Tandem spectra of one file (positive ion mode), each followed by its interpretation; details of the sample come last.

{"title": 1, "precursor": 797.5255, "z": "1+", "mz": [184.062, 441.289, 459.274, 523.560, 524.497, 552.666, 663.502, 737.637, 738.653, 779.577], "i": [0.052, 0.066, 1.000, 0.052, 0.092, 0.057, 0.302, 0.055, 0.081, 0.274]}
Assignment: Best ion formula, uncertain: C42H79NaO10P+. A better scan would help confirm this. It comes off at 81.0 min.

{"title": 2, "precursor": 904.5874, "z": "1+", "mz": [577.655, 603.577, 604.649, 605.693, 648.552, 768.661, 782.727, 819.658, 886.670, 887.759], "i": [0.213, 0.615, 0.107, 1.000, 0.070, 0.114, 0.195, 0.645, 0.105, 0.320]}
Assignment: Best ion formula, uncertain: C47H87NO13P+. A better scan would help confirm this. Some main peaks are unassigned, so the spectrum may be mixed. It comes off at 80.6 min.

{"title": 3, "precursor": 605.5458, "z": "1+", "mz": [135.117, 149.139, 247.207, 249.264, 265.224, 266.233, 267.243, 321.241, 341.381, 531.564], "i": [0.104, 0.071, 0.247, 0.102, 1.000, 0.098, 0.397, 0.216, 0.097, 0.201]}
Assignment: Ion formula C39H73O4+; adduct and structure open. A better scan would help confirm this. It comes off at 81.9 min.

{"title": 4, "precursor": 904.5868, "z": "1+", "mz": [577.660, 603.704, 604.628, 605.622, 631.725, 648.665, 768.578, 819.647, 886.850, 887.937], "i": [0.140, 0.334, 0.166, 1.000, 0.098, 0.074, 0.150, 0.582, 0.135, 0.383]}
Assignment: Tentatively the lipid PI 38:4 (C47H83O13P, [M+NH4]+). It comes off at 81.6 min.

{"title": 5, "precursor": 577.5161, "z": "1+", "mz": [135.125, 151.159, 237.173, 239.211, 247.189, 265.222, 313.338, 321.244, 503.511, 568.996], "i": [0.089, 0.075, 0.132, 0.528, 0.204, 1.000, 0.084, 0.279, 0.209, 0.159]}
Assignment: Best ion formula, uncertain: C37H69O4+. A better scan would help confirm this. It comes off at 80.8 min.

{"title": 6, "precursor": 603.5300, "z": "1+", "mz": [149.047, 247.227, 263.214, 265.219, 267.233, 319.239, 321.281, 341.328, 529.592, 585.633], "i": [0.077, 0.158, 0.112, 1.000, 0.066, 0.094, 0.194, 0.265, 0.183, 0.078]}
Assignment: Ion formula C39H71O4+; adduct and structure open. A better scan would help confirm this. It comes off at 81.4 min.

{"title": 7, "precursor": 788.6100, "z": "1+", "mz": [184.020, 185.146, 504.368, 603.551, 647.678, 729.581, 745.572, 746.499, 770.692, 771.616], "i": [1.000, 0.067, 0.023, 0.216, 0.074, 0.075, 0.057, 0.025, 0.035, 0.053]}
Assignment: Best ion formula, uncertain: C44H87NO8P+. A better scan would help confirm this. It comes off at 81.5 min.

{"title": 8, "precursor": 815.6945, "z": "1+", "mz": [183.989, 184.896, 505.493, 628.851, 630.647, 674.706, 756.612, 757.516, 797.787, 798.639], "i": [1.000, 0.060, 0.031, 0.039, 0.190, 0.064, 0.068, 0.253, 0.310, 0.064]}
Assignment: Best ion formula, uncertain: C47H96N2O6P+. It comes off at 81.4 min.

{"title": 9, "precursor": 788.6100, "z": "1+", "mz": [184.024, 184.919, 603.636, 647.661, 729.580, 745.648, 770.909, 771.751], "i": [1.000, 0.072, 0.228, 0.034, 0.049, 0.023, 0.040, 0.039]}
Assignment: Best ion formula, uncertain: C44H87NO8P+. A better scan would help confirm this. Confidence 0.68. It comes off at 80.4 min.
Peak formulas, by exact mass: 184.024 = C7H6NO5+

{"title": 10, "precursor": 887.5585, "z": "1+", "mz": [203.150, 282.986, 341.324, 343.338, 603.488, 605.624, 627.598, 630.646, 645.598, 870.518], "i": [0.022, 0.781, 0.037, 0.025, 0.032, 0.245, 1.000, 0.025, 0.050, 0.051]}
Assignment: Best ion formula, uncertain: C45H85NaO13P+. A better scan would help confirm this. It comes off at 81.5 min.

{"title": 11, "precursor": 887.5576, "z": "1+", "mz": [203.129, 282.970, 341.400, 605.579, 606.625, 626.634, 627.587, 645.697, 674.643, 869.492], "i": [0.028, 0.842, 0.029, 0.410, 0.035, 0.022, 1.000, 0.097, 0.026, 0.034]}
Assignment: Tentatively the lipid PI 38:4 (C47H83O13P, [M+H]+). A better scan would help confirm this. Confidence 0.64. It comes off at 80.4 min.
Peak formulas, by exact mass: 627.587 = C39H79O5+

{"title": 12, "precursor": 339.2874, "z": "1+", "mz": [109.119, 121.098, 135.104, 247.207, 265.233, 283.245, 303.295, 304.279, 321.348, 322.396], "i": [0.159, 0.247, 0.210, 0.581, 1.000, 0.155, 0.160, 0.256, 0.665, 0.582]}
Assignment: Ion formula C21H39O3+; adduct and structure open. A better scan would help confirm this. Some main peaks are unassigned, so the spectrum may be mixed. It comes off at 81.0 min.

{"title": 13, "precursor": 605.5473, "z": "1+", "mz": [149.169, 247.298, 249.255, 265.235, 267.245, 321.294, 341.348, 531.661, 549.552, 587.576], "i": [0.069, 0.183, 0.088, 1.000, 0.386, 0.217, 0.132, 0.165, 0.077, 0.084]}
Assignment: Ion formula C39H73O4+; adduct and structure open. A better scan would help confirm this. It comes off at 80.8 min.

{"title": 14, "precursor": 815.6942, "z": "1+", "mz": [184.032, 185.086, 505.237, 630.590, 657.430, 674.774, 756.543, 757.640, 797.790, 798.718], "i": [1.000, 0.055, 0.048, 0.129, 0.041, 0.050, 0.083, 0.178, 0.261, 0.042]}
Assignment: Best ion formula, uncertain: C47H96N2O6P+. A better scan would help confirm this. It comes off at 80.4 min.

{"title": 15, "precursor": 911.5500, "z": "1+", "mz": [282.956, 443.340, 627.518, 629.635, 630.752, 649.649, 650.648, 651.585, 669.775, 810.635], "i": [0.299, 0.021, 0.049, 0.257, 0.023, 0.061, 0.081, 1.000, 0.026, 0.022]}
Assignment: Best ion formula, uncertain: C47H83NaO13P+. What was isolated is the M+2 isotope of that ion. It comes off at 81.0 min.

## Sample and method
Sample origin: Homo sapiens
MS platform: LTQ Orbitrap Velos
Preparation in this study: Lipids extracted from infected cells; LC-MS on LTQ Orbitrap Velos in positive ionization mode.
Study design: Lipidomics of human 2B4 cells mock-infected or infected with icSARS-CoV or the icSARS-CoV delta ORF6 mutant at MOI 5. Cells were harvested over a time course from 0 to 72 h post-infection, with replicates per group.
Material: cells
Strain: 2B4
Time: 72 h post-infection
Method: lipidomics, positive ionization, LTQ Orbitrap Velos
Treatment: mock infection
Dose: MOI 5
Project: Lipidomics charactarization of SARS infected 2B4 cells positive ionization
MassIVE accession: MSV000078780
